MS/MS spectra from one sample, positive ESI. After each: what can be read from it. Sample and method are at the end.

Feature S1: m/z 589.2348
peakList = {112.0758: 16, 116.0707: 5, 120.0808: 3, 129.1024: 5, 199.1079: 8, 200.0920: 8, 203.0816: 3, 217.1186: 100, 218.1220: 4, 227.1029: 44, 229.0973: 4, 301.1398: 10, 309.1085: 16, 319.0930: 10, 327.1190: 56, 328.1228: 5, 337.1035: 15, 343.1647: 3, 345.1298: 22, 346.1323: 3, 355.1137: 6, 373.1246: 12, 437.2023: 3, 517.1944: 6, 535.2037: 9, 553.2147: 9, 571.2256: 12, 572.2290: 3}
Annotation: Tentative composition C24H37N4O13+. Estimated probability 0.53. Eluted at 2.7 min.
Assigned peaks: 112.0758 = C6H10NO+; 116.0707 = C5H10NO2+; 129.1024 = C6H13N2O+; 199.1079 = C9H15N2O3+; 200.0920 = C9H14NO4+; 217.1186 = C9H17N2O4+; 227.1029 = C10H15N2O4+; 301.1398 = C13H21N2O6+; 309.1085 = C14H17N2O6+; 319.0930 = C15H15N2O6+; 327.1190 = C14H19N2O7+; 337.1035 = C15H17N2O7+; 345.1298 = C14H21N2O8+; 355.1137 = C15H19N2O8+; 373.1246 = C15H21N2O9+; 517.1944 = C24H29N4O9+ loss of H8O4; 535.2037 = C24H31N4O10+ loss of 3 H2O; 553.2147 = C24H33N4O11+ loss of 2 H2O; 571.2256 = C24H35N4O12+ loss of H2O

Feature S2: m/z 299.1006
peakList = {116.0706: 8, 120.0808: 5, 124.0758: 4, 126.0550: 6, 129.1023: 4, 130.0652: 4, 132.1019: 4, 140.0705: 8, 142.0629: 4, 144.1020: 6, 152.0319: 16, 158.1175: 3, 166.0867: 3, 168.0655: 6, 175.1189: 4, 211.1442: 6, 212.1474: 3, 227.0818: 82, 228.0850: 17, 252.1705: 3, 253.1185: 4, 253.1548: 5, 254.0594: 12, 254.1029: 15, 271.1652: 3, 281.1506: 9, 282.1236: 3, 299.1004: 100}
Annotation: Tentative composition C14H16N2NaO4+. A better scan would help confirm this. Estimated probability 0.78. Eluted at 2.6 min.
Assigned peaks: 116.0706 = C5H10NO2+; 120.0808 = C8H10N+; 124.0758 = C7H10NO+; 126.0550 = C6H8NO2+; 129.1023 = C6H13N2O+; 130.0652 = C9H8N+; 140.0705 = C7H10NO2+; 142.0629 = C8H9NNa+; 152.0319 = C5H7NNaO3+; 168.0655 = C8H10NO3+; 227.0818 = C13H11N2O2+ loss of CH5NaO2; 254.1029 = C13H15N2NaO2+•; 299.1004 = C14H16N2NaO4+ (precursor)

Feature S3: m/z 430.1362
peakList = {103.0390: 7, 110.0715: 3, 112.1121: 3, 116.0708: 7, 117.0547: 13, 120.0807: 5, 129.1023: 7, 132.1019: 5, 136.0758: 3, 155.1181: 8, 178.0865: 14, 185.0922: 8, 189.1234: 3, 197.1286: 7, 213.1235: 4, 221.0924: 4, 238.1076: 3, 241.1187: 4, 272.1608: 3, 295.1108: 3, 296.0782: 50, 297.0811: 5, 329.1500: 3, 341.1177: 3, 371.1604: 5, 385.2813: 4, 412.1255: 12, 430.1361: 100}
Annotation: Ion C19H20N5O7+, likely [M+H]+ of C19H19N5O7; structure open. Estimated probability 0.84. Eluted at 2.8 min.
Ranked candidates for C19H19N5O7 [M+H]+: O=c1[nH]c(=O)c2nc(-c3c[nH]c4ccccc34)c(=O)n(CC(O)C(O)C(O)CO)c2[nH]1: 55%; not listed: 45%
Assigned peaks: 103.0390 = C4H7O3+; 110.0715 = C5H8N3+; 112.1121 = C7H14N+; 116.0708 = C5H10NO2+; 117.0547 = C5H9O3+; 120.0807 = C8H10N+; 129.1023 = C6H13N2O+; 136.0758 = C8H10NO+; 178.0865 = C10H12NO2+; 185.0922 = C8H13N2O3+; 221.0924 = C11H13N2O3+; 238.1076 = C12H16NO4+; 296.0782 = C14H10N5O3+; 412.1255 = C19H18N5O6+ loss of H2O; 430.1361 = C19H20N5O7+ (precursor)

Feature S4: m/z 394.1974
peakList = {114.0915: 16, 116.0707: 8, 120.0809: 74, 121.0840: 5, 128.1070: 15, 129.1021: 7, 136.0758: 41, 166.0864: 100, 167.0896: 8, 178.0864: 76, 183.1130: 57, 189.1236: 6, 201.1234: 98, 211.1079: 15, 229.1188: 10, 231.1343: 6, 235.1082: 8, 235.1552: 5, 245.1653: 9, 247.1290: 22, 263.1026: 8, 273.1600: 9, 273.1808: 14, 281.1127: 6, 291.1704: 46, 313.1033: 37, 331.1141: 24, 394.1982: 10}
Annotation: Likely Glu-Val-Phe, CC(C)C(NC(=O)C(N)CCC(=O)O)C(=O)NC(Cc1ccccc1)C(=O)O or a close isomer (C19H27N3O6, [M+H]+). Estimated probability 0.76. Eluted at 2.6 min.
Assigned peaks: 114.0915 = C6H12NO+; 116.0707 = C5H10NO2+; 120.0809 = C8H10N+; 128.1070 = C7H14NO+; 129.1021 = C6H13N2O+; 136.0758 = C8H10NO+; 166.0864 = C9H12NO2+; 178.0864 = C10H12NO2+; 183.1130 = C9H15N2O2+; 189.1236 = C8H17N2O3+; 201.1234 = C9H17N2O3+; 211.1079 = C10H15N2O3+; 229.1188 = C10H17N2O4+; 231.1343 = C10H19N2O4+; 235.1082 = C12H15N2O3+; 235.1552 = C11H23O5+; 245.1653 = C15H21N2O+; 247.1290 = C10H19N2O5+; 263.1026 = C13H15N2O4+; 273.1600 = C16H21N2O2+; 273.1808 = C13H25N2O4+; 281.1127 = C13H17N2O5+; 291.1704 = C16H23N2O3+; 394.1982 = C19H28N3O6+ (precursor)

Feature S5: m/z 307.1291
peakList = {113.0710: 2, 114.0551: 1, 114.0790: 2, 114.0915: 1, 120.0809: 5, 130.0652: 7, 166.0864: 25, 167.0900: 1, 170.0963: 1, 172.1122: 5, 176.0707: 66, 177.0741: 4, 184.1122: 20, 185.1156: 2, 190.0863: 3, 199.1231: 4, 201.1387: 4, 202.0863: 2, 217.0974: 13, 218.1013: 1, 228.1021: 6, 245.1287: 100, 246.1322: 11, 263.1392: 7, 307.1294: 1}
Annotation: Ion C15H19N2O5+, likely [M+H]+ of C15H18N2O5; structure open. Estimated probability 0.75. Eluted at 2.6 min.
Ranked candidates for C15H18N2O5 [M+H]+: O=C(O)C(Cc1ccccc1)NC(=O)C1CCCN1C(=O)O: 27%; Carbobenzoxyglycyl-proline, O=C(NCC(=O)N1CCCC1C(=O)O)OCc1ccccc1: 6%; not listed: 67%
Assigned peaks: 120.0809 = C8H10N+; 130.0652 = C9H8N+; 166.0864 = C9H12NO2+; 172.1122 = C12H14N+; 176.0707 = C10H10NO2+; 184.1122 = C13H14N+; 199.1231 = C13H15N2+; 217.0974 = C12H13N2O2+ loss of C3H6O3; 228.1021 = C14H14NO2+ loss of CH5NO3; 245.1287 = C14H17N2O2+ loss of CH2O3; 263.1392 = C14H19N2O3+ loss of CO2; 307.1294 = C15H19N2O5+ (precursor)

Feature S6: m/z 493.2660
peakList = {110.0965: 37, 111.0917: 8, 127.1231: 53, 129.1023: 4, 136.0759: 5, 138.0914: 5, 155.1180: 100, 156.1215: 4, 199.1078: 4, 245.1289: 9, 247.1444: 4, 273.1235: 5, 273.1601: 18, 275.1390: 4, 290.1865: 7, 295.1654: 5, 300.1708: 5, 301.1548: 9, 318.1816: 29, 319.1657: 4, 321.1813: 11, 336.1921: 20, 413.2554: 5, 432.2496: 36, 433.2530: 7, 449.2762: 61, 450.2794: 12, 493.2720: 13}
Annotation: Tentative formulas, best first: C24H37N4O7+ (score 0.28, explains 93%). Precursor loses CO2 to 449.2762. Small ions: 155.1180 C8H15N2O+, 127.1231 C7H15N2+, 111.0917 C6H11N2+, 110.0965 C7H12N+. Eluted at 2.5 min.

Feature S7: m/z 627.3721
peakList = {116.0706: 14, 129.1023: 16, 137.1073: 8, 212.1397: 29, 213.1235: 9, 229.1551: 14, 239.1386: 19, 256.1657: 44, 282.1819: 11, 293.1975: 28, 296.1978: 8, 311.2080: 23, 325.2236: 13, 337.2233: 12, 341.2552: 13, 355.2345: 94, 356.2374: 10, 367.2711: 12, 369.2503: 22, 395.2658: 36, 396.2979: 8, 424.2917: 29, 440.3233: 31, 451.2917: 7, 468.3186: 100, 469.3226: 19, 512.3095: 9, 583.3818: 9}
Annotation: Tentative formulas, best first: C29H51N6O9+ (score 0.22, explains 100%). Precursor loses C8H13NO5 to 424.2917. Small ions: 137.1073 C8H13N2+, 129.1023 C6H13N2O+, 116.0706 C5H10NO2+. Eluted at 2.5 min.

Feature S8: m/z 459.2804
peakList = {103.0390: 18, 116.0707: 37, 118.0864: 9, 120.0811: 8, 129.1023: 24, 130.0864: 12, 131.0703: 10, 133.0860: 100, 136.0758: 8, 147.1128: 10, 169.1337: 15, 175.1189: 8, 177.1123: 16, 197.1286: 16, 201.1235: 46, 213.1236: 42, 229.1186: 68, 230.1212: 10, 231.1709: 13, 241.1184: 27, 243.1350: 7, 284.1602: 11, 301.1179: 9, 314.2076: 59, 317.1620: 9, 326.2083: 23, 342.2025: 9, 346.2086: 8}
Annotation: Small ions: 169.1337 C9H17N2O+, 147.1128 C6H15N2O2+, 136.0758 C8H10NO+, 133.0860 C6H13O3+, 131.0703 C6H11O3+, 130.0864 C6H12NO2+, 129.1023 C6H13N2O+, 120.0811 C8H10N+, 118.0864 C5H12NO2+, 116.0707 C5H10NO2+, 103.0390 C4H7O3+. Often a marker: 133.0860 (polyethylene glycol unit); isomers are possible. Eluted at 2.6 min.

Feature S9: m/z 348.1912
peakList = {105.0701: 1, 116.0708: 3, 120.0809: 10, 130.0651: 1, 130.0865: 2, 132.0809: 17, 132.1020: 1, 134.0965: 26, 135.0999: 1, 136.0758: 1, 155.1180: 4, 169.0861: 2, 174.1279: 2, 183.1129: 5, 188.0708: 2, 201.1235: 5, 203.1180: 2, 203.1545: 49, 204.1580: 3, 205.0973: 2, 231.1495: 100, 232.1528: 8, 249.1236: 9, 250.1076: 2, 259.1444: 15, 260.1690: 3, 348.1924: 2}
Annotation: Tentative formulas, best first: C18H26N3O4+ (score 0.15, explains 90%). Small ions: 134.0965 C9H12N+, 132.0809 C9H10N+, 120.0809 C8H10N+. Eluted at 2.7 min.

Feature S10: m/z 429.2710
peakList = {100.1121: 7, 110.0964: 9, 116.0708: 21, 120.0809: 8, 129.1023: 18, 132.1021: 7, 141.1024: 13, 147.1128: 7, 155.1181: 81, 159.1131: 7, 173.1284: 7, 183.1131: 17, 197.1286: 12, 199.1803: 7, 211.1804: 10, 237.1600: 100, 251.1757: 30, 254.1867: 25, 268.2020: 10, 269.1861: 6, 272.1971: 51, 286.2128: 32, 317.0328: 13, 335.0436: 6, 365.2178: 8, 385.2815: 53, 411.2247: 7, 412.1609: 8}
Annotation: Tentative composition C20H37N4O6+. Estimated probability 0.84. Eluted at 2.5 min.
Assigned peaks: 100.1121 = C6H14N+; 110.0964 = C7H12N+; 116.0708 = C5H10NO2+; 120.0809 = C8H10N+; 129.1023 = C6H13N2O+; 132.1021 = C6H14NO2+; 141.1024 = C7H13N2O+; 147.1128 = C6H15N2O2+; 155.1181 = C8H15N2O+; 159.1131 = C7H15N2O2+; 173.1284 = C8H17N2O2+; 183.1131 = C9H15N2O2+; 197.1286 = C10H17N2O2+; 199.1803 = C11H23N2O+; 211.1804 = C12H23N2O+; 237.1600 = C13H21N2O2+; 251.1757 = C14H23N2O2+; 254.1867 = C13H24N3O2+; 268.2020 = C14H26N3O2+; 269.1861 = C14H25N2O3+; 272.1971 = C13H26N3O3+; 286.2128 = C14H28N3O3+; 365.2178 = C18H29N4O4+ loss of C2H8O2; 385.2815 = C19H37N4O4+ loss of CO2

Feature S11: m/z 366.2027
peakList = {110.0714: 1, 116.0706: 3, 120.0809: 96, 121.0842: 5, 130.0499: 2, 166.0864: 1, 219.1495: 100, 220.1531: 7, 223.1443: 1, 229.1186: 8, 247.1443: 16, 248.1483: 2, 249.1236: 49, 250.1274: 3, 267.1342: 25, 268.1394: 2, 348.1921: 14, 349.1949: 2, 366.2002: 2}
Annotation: Ion C18H28N3O5+, likely [M+H]+ of C18H27N3O5; structure open. Estimated probability 0.94. Eluted at 2.8 min.
Ranked candidates for C18H27N3O5 [M+H]+: Val-Phe-Thr, CC(C)C(N)C(=O)NC(Cc1ccccc1)C(=O)NC(C(=O)O)C(C)O: 30%; Phe-Val-Thr, CC(C)C(NC(=O)C(N)Cc1ccccc1)C(=O)NC(C(=O)O)C(C)O: 3%; not listed: 67%
Assigned peaks: 120.0809 = C8H10N+; 219.1495 = C13H19N2O+; 229.1186 = C10H17N2O4+; 247.1443 = C14H19N2O2+; 249.1236 = C13H17N2O3+; 267.1342 = C13H19N2O4+ loss of C5H9NO; 348.1921 = C18H26N3O4+ loss of H2O; 366.2002 = C18H28N3O5+ (precursor)

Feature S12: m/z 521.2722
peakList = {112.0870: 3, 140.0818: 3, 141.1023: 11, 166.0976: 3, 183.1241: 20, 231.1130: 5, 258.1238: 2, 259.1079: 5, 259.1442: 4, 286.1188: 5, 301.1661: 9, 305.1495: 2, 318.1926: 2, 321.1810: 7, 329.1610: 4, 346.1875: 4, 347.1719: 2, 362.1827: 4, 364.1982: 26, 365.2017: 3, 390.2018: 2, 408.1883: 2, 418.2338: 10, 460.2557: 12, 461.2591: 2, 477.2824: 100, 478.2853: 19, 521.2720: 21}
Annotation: Tentative composition C24H37N6O7+. Estimated probability 0.60. Eluted at 2.5 min.
Assigned peaks: 141.1023 = C7H13N2O+; 183.1241 = C8H15N4O+; 231.1130 = C13H15N2O2+; 259.1079 = C14H15N2O3+; 259.1442 = C15H19N2O2+; 286.1188 = C15H16N3O3+; 321.1810 = C17H25N2O4+; 362.1827 = C17H24N5O4+; 364.1982 = C17H26N5O4+; 418.2338 = C22H32N3O5+; 460.2557 = C23H34N5O5+ loss of CH3NO2; 477.2824 = C23H37N6O5+ loss of CO2; 521.2720 = C24H37N6O7+ (precursor)

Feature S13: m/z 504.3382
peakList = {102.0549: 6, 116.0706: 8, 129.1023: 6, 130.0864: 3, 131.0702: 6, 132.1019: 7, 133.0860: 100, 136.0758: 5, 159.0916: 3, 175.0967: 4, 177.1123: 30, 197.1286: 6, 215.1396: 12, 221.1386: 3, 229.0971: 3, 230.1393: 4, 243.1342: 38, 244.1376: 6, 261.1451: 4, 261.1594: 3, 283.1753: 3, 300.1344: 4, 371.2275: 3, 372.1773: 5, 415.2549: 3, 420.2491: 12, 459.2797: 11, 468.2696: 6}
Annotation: Ion C22H50NO11+, likely [M+NH4]+ of C22H46O11; structure open. Estimated probability 0.79. Eluted at 2.6 min.
Ranked candidates for C22H46O11 [M+NH4]+: CCOCCOCCOCCOCCOCCOCCOCCOCCOCCOCCO: 22%; not listed: 78%
Assigned peaks: 131.0702 = C6H11O3+; 133.0860 = C6H13O3+; 177.1123 = C8H17O4+; 230.1393 = C11H20NO4+; 459.2797 = C20H43O11+ loss of C2H7N

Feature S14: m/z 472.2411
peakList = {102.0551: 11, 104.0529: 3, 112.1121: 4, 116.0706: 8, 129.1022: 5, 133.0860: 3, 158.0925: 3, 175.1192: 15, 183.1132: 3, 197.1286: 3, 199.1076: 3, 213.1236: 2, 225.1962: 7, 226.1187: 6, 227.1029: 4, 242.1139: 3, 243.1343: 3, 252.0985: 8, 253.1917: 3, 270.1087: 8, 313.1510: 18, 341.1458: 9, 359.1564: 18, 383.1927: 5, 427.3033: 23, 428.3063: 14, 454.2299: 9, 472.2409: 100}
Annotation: Tentative composition C20H34N5O8+. A better scan would help confirm this. Estimated probability 0.74. Eluted at 2.5 min.
Assigned peaks: 102.0551 = C4H8NO2+; 112.1121 = C7H14N+; 116.0706 = C5H10NO2+; 129.1022 = C6H13N2O+; 133.0860 = C6H13O3+; 158.0925 = C6H12N3O2+; 175.1192 = C6H15N4O2+; 183.1132 = C9H15N2O2+; 197.1286 = C10H17N2O2+; 199.1076 = C9H15N2O3+; 213.1236 = C10H17N2O3+; 225.1962 = C13H25N2O+; 226.1187 = C10H16N3O3+; 227.1029 = C10H15N2O4+; 242.1139 = C10H16N3O4+; 243.1343 = C11H19N2O4+; 252.0985 = C11H14N3O4+; 253.1917 = C14H25N2O2+; 270.1087 = C11H16N3O5+; 313.1510 = C13H21N4O5+; 341.1458 = C14H21N4O6+; 359.1564 = C14H23N4O7+; 383.1927 = C17H27N4O6+ loss of C3H7NO2; 454.2299 = C20H32N5O7+ loss of H2O; 472.2409 = C20H34N5O8+ (precursor)

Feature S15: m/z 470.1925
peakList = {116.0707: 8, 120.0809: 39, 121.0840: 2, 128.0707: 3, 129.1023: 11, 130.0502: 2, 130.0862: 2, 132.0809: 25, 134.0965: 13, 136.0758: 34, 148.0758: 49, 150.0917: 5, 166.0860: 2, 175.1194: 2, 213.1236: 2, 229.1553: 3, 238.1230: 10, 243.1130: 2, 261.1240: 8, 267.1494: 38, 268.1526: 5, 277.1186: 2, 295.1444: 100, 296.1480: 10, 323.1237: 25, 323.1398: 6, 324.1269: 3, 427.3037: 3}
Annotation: Ion C24H28N3O7+, likely [M+H]+ of C24H27N3O7; structure open. Estimated probability 0.80. Eluted at 2.7 min.
Assigned peaks: 116.0707 = C5H10NO2+; 120.0809 = C8H10N+; 129.1023 = C6H13N2O+; 132.0809 = C9H10N+; 134.0965 = C9H12N+; 136.0758 = C8H10NO+; 148.0758 = C9H10NO+; 150.0917 = C9H12NO+; 238.1230 = C16H16NO+; 261.1240 = C14H17N2O3+; 267.1494 = C17H19N2O+; 295.1444 = C18H19N2O2+; 323.1237 = C15H19N2O6+; 323.1398 = C19H19N2O3+

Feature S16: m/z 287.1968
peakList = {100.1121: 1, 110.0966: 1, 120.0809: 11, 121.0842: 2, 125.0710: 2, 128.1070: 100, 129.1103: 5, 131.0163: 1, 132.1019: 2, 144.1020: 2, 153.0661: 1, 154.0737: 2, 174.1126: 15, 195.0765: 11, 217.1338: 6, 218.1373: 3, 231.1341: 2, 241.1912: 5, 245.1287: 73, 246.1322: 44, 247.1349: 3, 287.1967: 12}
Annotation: Ion C14H27N2O4+, likely [M+H]+ of C14H26N2O4; structure open. Eluted at 2.6 min.

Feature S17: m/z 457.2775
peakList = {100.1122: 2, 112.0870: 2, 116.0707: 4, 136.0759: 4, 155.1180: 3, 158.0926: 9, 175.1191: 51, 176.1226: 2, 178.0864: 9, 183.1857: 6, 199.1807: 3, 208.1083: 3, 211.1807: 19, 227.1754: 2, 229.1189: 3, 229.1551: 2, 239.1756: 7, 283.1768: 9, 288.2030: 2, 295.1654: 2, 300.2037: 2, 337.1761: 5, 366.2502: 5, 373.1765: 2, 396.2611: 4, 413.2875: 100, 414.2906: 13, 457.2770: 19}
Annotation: Tentative formulas, best first: C20H37N6O6+ (score 0.27, explains 94%). Precursor loses CO2 to 413.2875. Small ions: 158.0926 C6H12N3O2+. Eluted at 2.6 min.

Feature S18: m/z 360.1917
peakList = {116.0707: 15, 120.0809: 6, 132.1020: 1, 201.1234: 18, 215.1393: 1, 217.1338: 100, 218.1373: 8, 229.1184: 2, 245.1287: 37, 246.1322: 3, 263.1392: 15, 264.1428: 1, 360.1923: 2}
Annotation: Likely Pro-Phe-Pro, O=C(NC(Cc1ccccc1)C(=O)N1CCCC1C(=O)O)C1CCCN1 or a close isomer (C19H25N3O4, [M+H]+). Likely class: Polypeptides. Estimated probability 0.73. Eluted at 2.6 min.
Ranked candidates for C19H25N3O4 [M+H]+: Pro-Phe-Pro, O=C(NC(Cc1ccccc1)C(=O)N1CCCC1C(=O)O)C1CCCN1: 73%; Phe-Pro-Pro, NC(Cc1ccccc1)C(=O)N1CCCC1C(=O)N1CCCC1C(=O)O: 8%; not listed: 19%
Assigned peaks: 116.0707 = C5H10NO2+; 120.0809 = C8H10N+; 201.1234 = C9H17N2O3+; 217.1338 = C13H17N2O+; 245.1287 = C14H17N2O2+; 263.1392 = C14H19N2O3+ loss of C5H7NO; 360.1923 = C19H26N3O4+ (precursor)

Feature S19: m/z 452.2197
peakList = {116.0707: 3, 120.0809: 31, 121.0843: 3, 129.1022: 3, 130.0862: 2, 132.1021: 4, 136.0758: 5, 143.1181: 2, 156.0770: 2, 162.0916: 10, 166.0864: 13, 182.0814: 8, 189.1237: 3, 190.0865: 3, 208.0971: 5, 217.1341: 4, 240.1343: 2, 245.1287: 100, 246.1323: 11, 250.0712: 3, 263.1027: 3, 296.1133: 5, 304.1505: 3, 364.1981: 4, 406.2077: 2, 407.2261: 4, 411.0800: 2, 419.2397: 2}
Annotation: Tentative composition C25H30N3O5+. Estimated probability 0.69. Eluted at 2.7 min.
Assigned peaks: 120.0809 = C8H10N+; 136.0758 = C8H10NO+; 162.0916 = C10H12NO+; 166.0864 = C9H12NO2+; 182.0814 = C9H12NO3+; 208.0971 = C11H14NO3+; 245.1287 = C14H17N2O2+

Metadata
Organism: Mitsuaria sp. BK037
Instrument: Q Exactive
Preparation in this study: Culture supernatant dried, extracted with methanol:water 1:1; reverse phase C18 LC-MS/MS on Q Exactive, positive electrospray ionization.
This injection: strain: Mitsuaria sp. BK037; medium: R2A; material: culture supernatant; extract: methanol-water (1:1); method: C18 reverse phase, positive mode, Q Exactive
Title: Populus trees 153 microbial isolates
Accession: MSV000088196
